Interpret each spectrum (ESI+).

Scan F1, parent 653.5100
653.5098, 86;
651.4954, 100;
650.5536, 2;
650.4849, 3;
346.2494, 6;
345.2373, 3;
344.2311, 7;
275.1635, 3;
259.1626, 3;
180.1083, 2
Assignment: Best ion formula, uncertain: C40H70NaO5+. Another ion of the same compound would help confirm this. Eluted at 13.6 min.

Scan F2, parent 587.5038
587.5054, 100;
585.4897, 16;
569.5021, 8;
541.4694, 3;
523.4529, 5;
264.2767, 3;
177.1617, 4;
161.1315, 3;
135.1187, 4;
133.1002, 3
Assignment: Low-mass fragments fit 161.1315 C12H17+, 133.1002 C10H13+. No formula scored well. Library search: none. Eluted at 13.6 min.

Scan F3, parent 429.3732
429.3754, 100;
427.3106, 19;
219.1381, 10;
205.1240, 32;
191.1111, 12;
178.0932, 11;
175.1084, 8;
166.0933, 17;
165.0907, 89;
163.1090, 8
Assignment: Low-mass fragments fit 165.0907 C10H13O2+. No formula scored well. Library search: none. Eluted at 13.6 min.

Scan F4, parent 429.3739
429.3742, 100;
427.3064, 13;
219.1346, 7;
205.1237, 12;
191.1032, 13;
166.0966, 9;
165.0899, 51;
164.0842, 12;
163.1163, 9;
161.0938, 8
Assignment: Low-mass fragments fit 166.0966 C8H12N3O+. No formula scored well. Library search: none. Eluted at 13.6 min.

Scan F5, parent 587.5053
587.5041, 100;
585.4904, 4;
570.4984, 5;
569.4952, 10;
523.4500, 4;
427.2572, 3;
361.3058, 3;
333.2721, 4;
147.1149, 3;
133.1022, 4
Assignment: Best ion formula, uncertain: C38H67O4+. Eluted at 13.7 min.

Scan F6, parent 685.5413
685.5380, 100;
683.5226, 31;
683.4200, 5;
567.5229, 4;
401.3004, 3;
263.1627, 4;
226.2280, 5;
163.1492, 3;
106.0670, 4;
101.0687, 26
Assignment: No formula scored well. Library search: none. Eluted at 13.8 min.

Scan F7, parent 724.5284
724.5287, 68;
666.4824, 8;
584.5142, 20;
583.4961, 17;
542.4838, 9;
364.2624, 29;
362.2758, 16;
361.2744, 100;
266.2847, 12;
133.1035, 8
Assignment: Ion formula C41H75NO7P+; adduct and structure open. Likely class: Glycerophospholipids. A better scan would help confirm this. Eluted at 13.8 min.
Annotated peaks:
- 361.2744: C26H35N+•
- 364.2624: C25H34NO+
- 584.5142: C35H71NO3P+
- 666.4824: C38H69NO6P+ loss of C3H6O
- 724.5287: precursor

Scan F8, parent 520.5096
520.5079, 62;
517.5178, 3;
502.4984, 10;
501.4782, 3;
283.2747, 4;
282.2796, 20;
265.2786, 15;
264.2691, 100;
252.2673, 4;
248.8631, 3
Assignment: Ion formula C34H66NO2+; adduct and structure open. A better scan would help confirm this. Eluted at 13.8 min.

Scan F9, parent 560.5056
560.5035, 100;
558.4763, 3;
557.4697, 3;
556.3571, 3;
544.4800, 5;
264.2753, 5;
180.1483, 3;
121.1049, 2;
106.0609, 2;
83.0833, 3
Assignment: Ion formula C36H66NO3+; adduct and structure open. A better scan would help confirm this. Eluted at 13.8 min.

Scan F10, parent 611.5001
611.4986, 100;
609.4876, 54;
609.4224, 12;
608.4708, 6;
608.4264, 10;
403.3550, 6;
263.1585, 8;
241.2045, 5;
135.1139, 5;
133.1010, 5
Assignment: Low-mass fragments fit 133.1010 C10H13+. No formula scored well. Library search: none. Eluted at 13.9 min.

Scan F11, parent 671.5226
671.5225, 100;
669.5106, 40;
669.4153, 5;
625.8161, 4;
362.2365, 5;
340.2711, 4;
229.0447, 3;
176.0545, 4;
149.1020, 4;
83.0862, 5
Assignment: No formula scored well. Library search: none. Eluted at 13.9 min.

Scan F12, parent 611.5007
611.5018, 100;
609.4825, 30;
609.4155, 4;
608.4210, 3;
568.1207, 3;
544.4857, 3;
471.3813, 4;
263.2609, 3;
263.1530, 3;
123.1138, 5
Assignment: Best ion formula, uncertain: C40H67O4+. A better scan would help confirm this. Eluted at 13.9 min.

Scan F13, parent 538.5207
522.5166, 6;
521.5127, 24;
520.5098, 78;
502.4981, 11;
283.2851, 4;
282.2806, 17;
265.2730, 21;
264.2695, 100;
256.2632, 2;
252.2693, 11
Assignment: Ion formula C34H68NO3+; adduct and structure open. A better scan would help confirm this. Eluted at 13.9 min.

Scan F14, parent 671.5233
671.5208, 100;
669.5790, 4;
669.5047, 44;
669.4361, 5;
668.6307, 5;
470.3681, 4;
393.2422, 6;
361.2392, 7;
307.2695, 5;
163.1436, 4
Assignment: Low-mass fragments fit 163.1436 C7H19N2O2+. No formula scored well. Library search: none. Eluted at 13.9 min.

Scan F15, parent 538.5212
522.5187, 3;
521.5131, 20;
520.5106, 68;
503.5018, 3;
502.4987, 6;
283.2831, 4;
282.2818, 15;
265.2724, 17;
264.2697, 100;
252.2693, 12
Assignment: Ion formula C34H68NO3+; adduct and structure open. A better scan would help confirm this. Eluted at 14.0 min.

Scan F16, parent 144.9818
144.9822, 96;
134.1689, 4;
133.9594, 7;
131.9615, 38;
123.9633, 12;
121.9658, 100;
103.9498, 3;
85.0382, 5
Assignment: Reads as inorganic or metal-containing ion. Eluted at 14.0 min.

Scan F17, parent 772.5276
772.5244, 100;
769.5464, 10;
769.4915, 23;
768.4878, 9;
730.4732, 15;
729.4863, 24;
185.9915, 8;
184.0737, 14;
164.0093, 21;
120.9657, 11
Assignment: Best ion formula, uncertain: C43H76NNaO7P+. Another ion of the same compound would help confirm this. Eluted at 14.0 min.

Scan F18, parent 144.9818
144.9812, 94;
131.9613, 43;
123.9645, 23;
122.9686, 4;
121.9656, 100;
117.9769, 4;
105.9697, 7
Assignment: Reads as inorganic or metal-containing ion. Eluted at 14.0 min.

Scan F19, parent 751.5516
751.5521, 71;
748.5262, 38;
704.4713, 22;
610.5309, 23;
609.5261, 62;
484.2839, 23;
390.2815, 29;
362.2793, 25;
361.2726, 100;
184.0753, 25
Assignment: Best ion formula, uncertain: C43H77NO7P+. The selected precursor is its M+1 isotope peak. Eluted at 14.1 min.

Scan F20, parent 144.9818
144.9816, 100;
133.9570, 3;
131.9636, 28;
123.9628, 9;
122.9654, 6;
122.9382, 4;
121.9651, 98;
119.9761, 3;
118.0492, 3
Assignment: Reads as inorganic or metal-containing ion. Eluted at 14.1 min.

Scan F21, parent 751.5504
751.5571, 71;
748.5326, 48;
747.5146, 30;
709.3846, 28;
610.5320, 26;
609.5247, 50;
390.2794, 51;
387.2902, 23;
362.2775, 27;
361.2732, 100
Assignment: Best ion formula, uncertain: C43H77NO7P+. The selected precursor is its M+1 isotope peak. Eluted at 14.1 min.

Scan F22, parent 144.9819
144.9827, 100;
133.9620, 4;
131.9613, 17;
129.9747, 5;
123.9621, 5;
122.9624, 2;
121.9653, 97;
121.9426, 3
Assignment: Reads as inorganic or metal-containing ion. Eluted at 14.1 min.

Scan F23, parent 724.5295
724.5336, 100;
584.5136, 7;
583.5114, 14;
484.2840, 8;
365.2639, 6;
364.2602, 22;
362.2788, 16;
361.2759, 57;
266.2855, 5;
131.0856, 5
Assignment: Low-mass fragments fit 131.0856 C10H11+. No formula scored well. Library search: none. Eluted at 14.1 min.

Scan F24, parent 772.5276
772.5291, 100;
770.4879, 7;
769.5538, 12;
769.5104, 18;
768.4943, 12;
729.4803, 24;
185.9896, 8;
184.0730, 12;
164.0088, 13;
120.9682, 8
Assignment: No formula scored well. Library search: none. Eluted at 14.1 min.

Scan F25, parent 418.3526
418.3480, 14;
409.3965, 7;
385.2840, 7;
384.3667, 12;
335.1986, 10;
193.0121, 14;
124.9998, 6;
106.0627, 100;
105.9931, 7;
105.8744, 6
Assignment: Formula candidates: C23H48NO5+ 0.47. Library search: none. Eluted at 14.1 min.

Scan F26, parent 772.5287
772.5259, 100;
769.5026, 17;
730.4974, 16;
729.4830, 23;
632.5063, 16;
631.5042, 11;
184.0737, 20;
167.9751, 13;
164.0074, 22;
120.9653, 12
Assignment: Best ion formula, uncertain: C43H76NNaO7P+. Another ion of the same compound would help confirm this. Eluted at 14.1 min.

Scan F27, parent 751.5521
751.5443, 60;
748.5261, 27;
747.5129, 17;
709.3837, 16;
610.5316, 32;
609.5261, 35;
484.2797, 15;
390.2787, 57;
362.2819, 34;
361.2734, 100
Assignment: Best ion formula, uncertain: C43H77NO7P+. The selected precursor is its M+1 isotope peak. Eluted at 14.1 min.

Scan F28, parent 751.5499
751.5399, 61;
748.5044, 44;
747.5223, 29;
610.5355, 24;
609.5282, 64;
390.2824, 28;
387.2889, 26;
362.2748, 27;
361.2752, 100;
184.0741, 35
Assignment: Best ion formula, uncertain: C43H77NO7P+. The selected precursor is its M+1 isotope peak. Eluted at 14.2 min.

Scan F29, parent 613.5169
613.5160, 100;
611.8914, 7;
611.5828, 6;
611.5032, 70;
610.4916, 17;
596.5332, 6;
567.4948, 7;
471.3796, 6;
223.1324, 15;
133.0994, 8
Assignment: Best ion formula, uncertain: C40H69O4+. A better scan would help confirm this. Eluted at 14.2 min.

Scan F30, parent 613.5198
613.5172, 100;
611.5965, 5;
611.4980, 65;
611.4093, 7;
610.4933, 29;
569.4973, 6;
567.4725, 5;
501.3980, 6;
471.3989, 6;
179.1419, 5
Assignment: Best ion formula, uncertain: C40H69O4+. A better scan would help confirm this. Eluted at 14.2 min.

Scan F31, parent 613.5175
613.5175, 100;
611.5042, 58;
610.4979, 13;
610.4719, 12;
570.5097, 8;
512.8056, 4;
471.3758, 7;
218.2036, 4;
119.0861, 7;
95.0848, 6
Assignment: Best ion formula, uncertain: C40H69O4+. A better scan would help confirm this. Eluted at 14.2 min.

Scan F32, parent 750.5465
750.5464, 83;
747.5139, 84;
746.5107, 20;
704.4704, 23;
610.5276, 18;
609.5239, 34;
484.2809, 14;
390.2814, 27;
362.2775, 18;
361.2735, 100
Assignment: Precursor loses C2H8NO4P to 609.5239. No formula scored well. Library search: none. Eluted at 14.2 min.

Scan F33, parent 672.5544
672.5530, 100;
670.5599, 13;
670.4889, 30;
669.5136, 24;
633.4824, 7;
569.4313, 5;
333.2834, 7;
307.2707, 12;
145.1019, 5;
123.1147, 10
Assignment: Best ion formula, uncertain: C40H75NNaO5+. Another ion of the same compound would help confirm this. Eluted at 14.3 min.

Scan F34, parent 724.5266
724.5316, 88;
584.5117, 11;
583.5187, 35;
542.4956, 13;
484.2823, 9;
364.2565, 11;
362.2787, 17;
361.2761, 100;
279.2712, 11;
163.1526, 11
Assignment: No formula scored well. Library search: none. Eluted at 14.3 min.

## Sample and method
Organism or sample type: Mus musculus
MS platform: maXis
Preparation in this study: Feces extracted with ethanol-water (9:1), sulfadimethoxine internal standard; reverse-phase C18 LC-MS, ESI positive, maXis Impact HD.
Antibiotics: none
Material: feces
Health: NASH, HCC, no IgA
Time: 11 months
Method: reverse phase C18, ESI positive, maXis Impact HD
Extract: ethanol-water (9:1)
Strain: C57Bl/6
Genotype: Iga knockout
Treatment: high-fat diet
Dataset: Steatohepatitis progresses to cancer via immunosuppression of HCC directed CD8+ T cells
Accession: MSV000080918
